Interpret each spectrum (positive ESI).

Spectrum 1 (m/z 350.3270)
strong (>30%): 89.0598 151.0966 [C6H15O4+] 85.1013 [C6H13+]
medium (5-30%): 133.0859 333.3011 [C19H41O4+ (NH3 lost)] 117.0910 [C6H13O2+] 107.0704 [C4H11O3+]
weak (<5%): 95.0860 [C7H11+] 193.1423 141.1642 91.8643 97.1016 99.1169
ID: [M+NH4]+ of C19H40O4; a weak lead is 2-[2-(2-tridecoxyethoxy)ethoxy]ethanol, CCCCCCCCCCCCCOCCOCCOCCO or something close to it. Likely class: Organooxygen compounds. (p = 0.56). RT = 671 s.
Chance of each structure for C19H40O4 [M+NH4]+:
2-[2-(2-tridecoxyethoxy)ethoxy]ethanol, CCCCCCCCCCCCCOCCOCCOCCO (0.56)
something else (0.44)

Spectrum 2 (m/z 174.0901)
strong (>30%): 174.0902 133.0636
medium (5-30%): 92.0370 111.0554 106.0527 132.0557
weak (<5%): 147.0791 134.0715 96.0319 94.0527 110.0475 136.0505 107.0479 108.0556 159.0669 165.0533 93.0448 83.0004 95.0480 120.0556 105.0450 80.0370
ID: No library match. No confident formula. Neutral losses: HCN to 147.0791. Fragments with one fitting formula: 134.0715 C7H8N3+, 132.0557 C7H6N3+. RT = 672 s

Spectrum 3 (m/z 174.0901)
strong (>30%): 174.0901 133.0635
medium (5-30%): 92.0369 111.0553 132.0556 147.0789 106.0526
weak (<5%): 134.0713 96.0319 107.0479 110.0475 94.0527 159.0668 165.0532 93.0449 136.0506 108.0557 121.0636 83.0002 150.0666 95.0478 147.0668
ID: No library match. No confident formula. Neutral losses: HCN to 147.0789. Fragments with one fitting formula: 132.0556 C7H6N3+. RT = 677 s

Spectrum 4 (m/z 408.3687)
strong (>30%): 89.0599 195.1230 [C8H19O5+] 85.1014 [C6H13+] 133.0860
medium (5-30%): 117.0912 [C6H13O2+] 107.0704 [C4H11O3+] 151.0968 [C6H15O4+] 391.3439 177.1120 97.1015 [C7H13+] 141.1642 [C10H21+] 83.0859 [C6H11+] 109.1011 [C8H13+] 99.1170 [C7H15+]
weak (<5%): 228.1986 251.1864 101.0600 326.7558
ID: [M+NH4]+ of C22H46O5; a weak lead is 2-[2-[2-(2-tetradecoxyethoxy)ethoxy]ethoxy]ethanol, CCCCCCCCCCCCCCOCCOCCOCCOCCO or something close to it. (p = 0.51). RT = 678 s.
Chance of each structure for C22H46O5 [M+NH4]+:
CCCCCCCCCCOCC(C)OCC(C)OCC(C)OCC(C)O (0.25)
2-[2-[2-(2-tetradecoxyethoxy)ethoxy]ethoxy]ethanol, CCCCCCCCCCCCCCOCCOCCOCCOCCO (0.14)
1-[2-[2-[2-(2-butoxyethoxy)ethoxy]ethoxy]ethoxy]decane, CCCCCCCCCCOCCOCCOCCOCCOCCCC (0.10)
something else (0.51)

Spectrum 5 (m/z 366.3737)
strong (>30%): 366.3742 [C24H48NO+ (precursor)] 334.3107 83.0858 [C6H11+] 97.1013 [C7H13+] 95.0857 [C7H11+] 349.3473 [C24H45O+ (NH3 lost)] 81.0702 [C6H9+] 135.1170 [C10H15+] 142.1593 [C9H20N+] 111.1171 [C8H15+] 331.3368 [C24H43+ (H2O + NH3 lost)]
medium (5-30%): 109.1013 [C8H13+] 121.1013 [C9H13+] 149.1327 [C11H17+] 111.0809 [C7H11O+] 114.0914 [C6H12NO+] 85.1015 [C6H13+] 123.1172 [C9H15+] 100.0759 [C5H10NO+] 107.0859 [C8H11+] 97.0651 [C6H9O+] 93.0701 [C7H9+]
ID: Ion formula C24H48NO+; adduct and structure open. (p = 0.97). RT = 683 s

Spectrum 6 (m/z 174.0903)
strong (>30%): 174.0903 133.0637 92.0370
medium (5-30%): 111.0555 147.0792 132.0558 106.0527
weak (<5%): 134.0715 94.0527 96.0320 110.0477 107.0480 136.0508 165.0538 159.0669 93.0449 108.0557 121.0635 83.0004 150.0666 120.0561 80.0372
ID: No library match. No confident formula. Neutral losses: HCN to 147.0792. Fragments with one fitting formula: 134.0715 C7H8N3+, 132.0558 C7H6N3+. RT = 683 s

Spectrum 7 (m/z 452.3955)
strong (>30%): 89.0599 133.0862
medium (5-30%): 435.3680 [C24H51O6+ (NH3 lost)] 239.1496 [C10H23O6+] 85.1014 [C6H13+] 177.1125 165.0556 97.1012 [C7H13+]
weak (<5%): 107.0710 [C4H11O3+] 274.2225 137.1092
ID: Likely CCCCCCCCCCCCCCOCCOCCOCCOCCOCCO or a close isomer (C24H50O6, [M+NH4]+). (p = 0.72). RT = 684 s.
Chance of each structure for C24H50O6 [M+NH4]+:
CCCCCCCCCCCCCCOCCOCCOCCOCCOCCO (0.72)
something else (0.28)

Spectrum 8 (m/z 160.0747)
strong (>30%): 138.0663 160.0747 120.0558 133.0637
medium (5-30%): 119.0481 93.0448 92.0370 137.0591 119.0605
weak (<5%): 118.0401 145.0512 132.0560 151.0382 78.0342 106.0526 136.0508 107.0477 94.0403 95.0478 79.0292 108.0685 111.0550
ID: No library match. No confident formula. Neutral losses: HCN to 133.0637. Fragments with one fitting formula: 120.0558 C6H6N3+, 119.0605 C7H7N2+, 93.0448 C5H5N2+. RT = 687 s

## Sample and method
Source given for the study: environmental samples
Instrument: Q Exactive
Preparation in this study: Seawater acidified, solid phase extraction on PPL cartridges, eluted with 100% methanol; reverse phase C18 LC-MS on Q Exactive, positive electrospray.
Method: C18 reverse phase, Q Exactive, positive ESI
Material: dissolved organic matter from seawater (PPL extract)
Extract: solid phase extraction (PPL), methanol
Data set: Lab ETNP 2017 and 2018
MassIVE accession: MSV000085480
